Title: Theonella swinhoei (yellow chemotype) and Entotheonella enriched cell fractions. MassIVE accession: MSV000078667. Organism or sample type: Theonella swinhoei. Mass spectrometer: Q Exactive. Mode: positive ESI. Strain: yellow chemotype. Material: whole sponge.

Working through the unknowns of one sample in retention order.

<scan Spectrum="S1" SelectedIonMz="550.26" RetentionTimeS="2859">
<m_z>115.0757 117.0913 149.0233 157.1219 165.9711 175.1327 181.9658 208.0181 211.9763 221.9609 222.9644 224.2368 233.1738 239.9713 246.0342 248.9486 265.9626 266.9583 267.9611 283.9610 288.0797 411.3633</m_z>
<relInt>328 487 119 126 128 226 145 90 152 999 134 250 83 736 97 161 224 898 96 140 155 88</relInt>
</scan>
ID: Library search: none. No confident formula. Low-mass fragments fit 117.0913 C6H13O2+, 115.0757 C6H11O2+.

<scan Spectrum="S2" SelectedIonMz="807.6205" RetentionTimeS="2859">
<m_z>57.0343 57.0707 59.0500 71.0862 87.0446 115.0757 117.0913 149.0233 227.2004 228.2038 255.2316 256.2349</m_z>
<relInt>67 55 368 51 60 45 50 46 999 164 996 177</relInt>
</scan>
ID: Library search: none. No confident formula. Low-mass fragments fit 117.0913 C6H13O2+, 87.0446 C4H7O2+, 71.0862 C5H11+, 59.0500 C3H7O+, 57.0707 C4H9+.

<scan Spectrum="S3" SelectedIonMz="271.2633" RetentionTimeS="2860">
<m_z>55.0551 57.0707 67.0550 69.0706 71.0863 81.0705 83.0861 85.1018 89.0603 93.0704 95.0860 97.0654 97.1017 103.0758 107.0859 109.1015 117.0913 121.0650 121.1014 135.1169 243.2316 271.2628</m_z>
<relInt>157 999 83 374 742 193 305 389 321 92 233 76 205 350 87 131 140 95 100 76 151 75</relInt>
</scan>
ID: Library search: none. No confident formula. Low-mass fragments fit 117.0913 C6H13O2+, 103.0758 C5H11O2+, 97.1017 C7H13+, 89.0603 C4H9O2+, 85.1018 C6H13+, 83.0861 C6H11+, 71.0863 C5H11+, 69.0706 C5H9+, 67.0550 C5H7+. Possible markers: 89.0603 (polyethylene glycol unit).

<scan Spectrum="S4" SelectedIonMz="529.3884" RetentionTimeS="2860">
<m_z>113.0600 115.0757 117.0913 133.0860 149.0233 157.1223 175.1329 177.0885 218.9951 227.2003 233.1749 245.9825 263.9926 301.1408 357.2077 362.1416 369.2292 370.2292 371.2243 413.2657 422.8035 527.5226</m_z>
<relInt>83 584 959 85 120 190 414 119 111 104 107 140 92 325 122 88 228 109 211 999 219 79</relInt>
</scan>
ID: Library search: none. No confident formula. Low-mass fragments fit 117.0913 C6H13O2+, 115.0757 C6H11O2+, 113.0600 C6H9O2+.

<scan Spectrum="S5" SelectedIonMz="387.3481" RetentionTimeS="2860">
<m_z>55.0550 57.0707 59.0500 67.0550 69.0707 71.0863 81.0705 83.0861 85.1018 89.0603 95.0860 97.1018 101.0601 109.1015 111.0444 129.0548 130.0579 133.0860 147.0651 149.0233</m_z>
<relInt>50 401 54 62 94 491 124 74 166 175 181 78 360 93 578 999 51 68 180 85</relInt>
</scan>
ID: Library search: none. No confident formula. Low-mass fragments fit 129.0548 C6H9O3+, 111.0444 C6H7O2+, 109.1015 C8H13+, 101.0601 C5H9O2+, 97.1018 C7H13+, 95.0860 C7H11+, 89.0603 C4H9O2+, 85.1018 C6H13+, 83.0861 C6H11+, 81.0705 C6H9+, 71.0863 C5H11+, 69.0707 C5H9+, 67.0550 C5H7+, 59.0500 C3H7O+, 55.0550 C4H7+. Possible markers: 89.0603 (polyethylene glycol unit).

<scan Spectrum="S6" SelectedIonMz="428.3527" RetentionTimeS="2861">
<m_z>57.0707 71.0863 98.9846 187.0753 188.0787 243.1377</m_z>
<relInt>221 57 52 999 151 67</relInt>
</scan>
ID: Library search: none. No confident formula. Low-mass fragments fit 71.0863 C5H11+, 57.0707 C4H9+.

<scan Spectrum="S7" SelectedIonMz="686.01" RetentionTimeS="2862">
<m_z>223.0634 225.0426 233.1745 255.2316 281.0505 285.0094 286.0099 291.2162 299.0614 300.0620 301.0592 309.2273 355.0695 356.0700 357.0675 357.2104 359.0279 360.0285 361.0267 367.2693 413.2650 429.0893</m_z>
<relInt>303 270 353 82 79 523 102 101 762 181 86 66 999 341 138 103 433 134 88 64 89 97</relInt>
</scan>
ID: Likely siloxane background ion. (p = 0.95)

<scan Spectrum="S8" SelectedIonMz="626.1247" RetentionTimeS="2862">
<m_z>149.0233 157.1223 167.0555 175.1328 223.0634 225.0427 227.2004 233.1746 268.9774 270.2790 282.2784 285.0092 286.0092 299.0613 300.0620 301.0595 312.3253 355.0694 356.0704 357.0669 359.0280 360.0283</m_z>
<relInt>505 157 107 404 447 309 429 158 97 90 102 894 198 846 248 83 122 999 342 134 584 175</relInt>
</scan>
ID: Likely siloxane background ion. (p = 0.95)

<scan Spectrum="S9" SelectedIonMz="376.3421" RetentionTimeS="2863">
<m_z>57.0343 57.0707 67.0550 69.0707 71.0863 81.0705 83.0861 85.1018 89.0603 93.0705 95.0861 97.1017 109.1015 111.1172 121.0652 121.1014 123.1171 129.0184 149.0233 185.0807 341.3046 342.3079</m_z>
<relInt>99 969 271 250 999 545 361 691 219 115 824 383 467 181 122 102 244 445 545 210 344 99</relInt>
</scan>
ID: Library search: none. No confident formula. Low-mass fragments fit 123.1171 C9H15+, 121.1014 C9H13+, 121.0652 C8H9O+, 111.1172 C8H15+, 109.1015 C8H13+, 97.1017 C7H13+, 95.0861 C7H11+, 93.0705 C7H9+, 89.0603 C4H9O2+, 85.1018 C6H13+, 83.0861 C6H11+, 81.0705 C6H9+, 71.0863 C5H11+, 69.0707 C5H9+, 67.0550 C5H7+. Possible markers: 89.0603 (polyethylene glycol unit).

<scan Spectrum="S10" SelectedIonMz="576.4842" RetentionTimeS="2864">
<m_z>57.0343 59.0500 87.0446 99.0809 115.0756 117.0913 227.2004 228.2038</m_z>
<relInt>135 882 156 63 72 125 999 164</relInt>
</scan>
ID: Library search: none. No confident formula. Low-mass fragments fit 117.0913 C6H13O2+, 115.0756 C6H11O2+, 99.0809 C6H11O+, 87.0446 C4H7O2+, 59.0500 C3H7O+, 57.0343 C3H5O+.

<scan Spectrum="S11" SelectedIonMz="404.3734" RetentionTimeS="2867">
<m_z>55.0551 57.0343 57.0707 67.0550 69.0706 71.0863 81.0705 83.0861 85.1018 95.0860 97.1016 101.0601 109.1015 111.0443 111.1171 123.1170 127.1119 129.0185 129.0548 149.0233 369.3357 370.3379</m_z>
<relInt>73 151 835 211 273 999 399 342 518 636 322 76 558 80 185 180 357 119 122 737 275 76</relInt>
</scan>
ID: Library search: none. No confident formula. Low-mass fragments fit 129.0548 C6H9O3+, 127.1119 C8H15O+, 123.1170 C9H15+, 111.1171 C8H15+, 111.0443 C6H7O2+, 109.1015 C8H13+, 101.0601 C5H9O2+, 97.1016 C7H13+, 95.0860 C7H11+, 85.1018 C6H13+, 83.0861 C6H11+, 81.0705 C6H9+, 71.0863 C5H11+, 69.0706 C5H9+, 67.0550 C5H7+, 57.0707 C4H9+, 57.0343 C3H5O+, 55.0551 C4H7+.

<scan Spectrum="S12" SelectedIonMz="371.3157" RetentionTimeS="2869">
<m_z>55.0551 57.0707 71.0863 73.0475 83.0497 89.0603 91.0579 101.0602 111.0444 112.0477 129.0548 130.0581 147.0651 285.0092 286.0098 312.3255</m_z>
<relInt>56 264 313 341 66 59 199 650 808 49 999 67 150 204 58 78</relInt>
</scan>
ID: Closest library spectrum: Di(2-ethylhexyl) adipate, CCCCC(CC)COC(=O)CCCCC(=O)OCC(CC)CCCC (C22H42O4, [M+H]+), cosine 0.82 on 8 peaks; too weak to name it. No confident formula. Low-mass fragments fit 111.0444 C6H7O2+, 101.0602 C5H9O2+, 89.0603 C4H9O2+, 83.0497 C5H7O+, 71.0863 C5H11+, 57.0707 C4H9+.

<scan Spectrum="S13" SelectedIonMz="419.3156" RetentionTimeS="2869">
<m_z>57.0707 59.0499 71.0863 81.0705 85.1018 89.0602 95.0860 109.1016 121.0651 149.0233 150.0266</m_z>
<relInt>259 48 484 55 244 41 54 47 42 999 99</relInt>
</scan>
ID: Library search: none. No confident formula. Low-mass fragments fit 95.0860 C7H11+, 85.1018 C6H13+, 81.0705 C6H9+, 71.0863 C5H11+.

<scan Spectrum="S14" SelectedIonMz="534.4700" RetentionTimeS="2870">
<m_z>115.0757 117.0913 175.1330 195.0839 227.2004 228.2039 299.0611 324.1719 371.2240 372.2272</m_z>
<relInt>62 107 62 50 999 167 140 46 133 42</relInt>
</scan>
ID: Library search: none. No confident formula. Low-mass fragments fit 117.0913 C6H13O2+, 115.0757 C6H11O2+.

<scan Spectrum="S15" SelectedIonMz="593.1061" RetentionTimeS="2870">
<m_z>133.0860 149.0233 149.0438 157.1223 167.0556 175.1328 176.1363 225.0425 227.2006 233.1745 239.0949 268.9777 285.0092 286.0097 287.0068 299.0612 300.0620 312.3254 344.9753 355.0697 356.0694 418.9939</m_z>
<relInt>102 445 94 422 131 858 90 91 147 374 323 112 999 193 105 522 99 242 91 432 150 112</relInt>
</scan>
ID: Likely siloxane background ion. (p = 0.95)

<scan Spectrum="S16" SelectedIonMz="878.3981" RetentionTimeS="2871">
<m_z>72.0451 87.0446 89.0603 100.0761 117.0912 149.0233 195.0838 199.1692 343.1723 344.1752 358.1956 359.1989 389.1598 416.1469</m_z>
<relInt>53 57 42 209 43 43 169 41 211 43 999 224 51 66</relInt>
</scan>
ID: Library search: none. No confident formula. Low-mass fragments fit 100.0761 C5H10NO+, 87.0446 C4H7O2+, 72.0451 C3H6NO+.

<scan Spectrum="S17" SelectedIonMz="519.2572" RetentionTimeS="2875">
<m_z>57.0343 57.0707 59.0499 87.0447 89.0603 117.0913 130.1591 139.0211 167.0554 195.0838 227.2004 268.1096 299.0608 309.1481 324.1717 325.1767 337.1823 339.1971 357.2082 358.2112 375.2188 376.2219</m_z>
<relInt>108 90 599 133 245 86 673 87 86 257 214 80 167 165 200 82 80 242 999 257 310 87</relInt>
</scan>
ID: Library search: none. No confident formula. Low-mass fragments fit 130.1591 C8H20N+, 117.0913 C6H13O2+, 89.0603 C4H9O2+, 87.0447 C4H7O2+, 59.0499 C3H7O+, 57.0343 C3H5O+. Possible markers: 89.0603 (polyethylene glycol unit).

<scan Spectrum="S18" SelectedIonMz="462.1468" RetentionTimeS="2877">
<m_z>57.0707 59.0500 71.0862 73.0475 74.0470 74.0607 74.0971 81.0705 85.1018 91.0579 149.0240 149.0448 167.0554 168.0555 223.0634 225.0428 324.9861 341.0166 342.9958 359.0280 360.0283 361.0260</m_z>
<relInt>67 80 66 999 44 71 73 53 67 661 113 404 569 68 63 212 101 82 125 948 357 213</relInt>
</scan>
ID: Likely siloxane background ion. (p = 0.95)

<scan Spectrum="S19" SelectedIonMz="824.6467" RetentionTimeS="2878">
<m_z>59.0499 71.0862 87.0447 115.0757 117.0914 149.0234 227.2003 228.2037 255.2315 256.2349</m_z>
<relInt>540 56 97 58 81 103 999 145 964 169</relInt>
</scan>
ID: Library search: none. No confident formula. Low-mass fragments fit 117.0914 C6H13O2+, 115.0757 C6H11O2+, 87.0447 C4H7O2+, 71.0862 C5H11+, 59.0499 C3H7O+.

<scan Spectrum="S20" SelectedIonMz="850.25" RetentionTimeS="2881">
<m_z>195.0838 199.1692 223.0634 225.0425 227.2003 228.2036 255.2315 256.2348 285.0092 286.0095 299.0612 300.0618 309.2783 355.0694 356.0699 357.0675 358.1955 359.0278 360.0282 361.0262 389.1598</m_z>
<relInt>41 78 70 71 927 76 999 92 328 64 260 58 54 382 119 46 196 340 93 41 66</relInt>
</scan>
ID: Likely siloxane background ion. (p = 0.95)

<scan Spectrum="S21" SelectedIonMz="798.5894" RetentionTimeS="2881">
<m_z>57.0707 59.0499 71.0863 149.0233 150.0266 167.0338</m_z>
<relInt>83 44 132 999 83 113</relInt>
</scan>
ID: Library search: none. No confident formula. Low-mass fragments fit 71.0863 C5H11+, 57.0707 C4H9+.

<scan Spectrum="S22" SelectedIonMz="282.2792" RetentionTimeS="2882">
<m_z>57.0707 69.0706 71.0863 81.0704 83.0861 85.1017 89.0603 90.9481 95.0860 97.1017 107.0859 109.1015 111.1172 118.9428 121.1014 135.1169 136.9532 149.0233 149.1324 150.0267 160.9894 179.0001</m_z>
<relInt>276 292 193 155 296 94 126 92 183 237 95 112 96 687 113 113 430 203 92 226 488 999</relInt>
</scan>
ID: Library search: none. No confident formula. Low-mass fragments fit 111.1172 C8H15+, 109.1015 C8H13+, 97.1017 C7H13+, 95.0860 C7H11+, 85.1017 C6H13+, 83.0861 C6H11+, 81.0704 C6H9+, 71.0863 C5H11+, 69.0706 C5H9+, 57.0707 C4H9+.
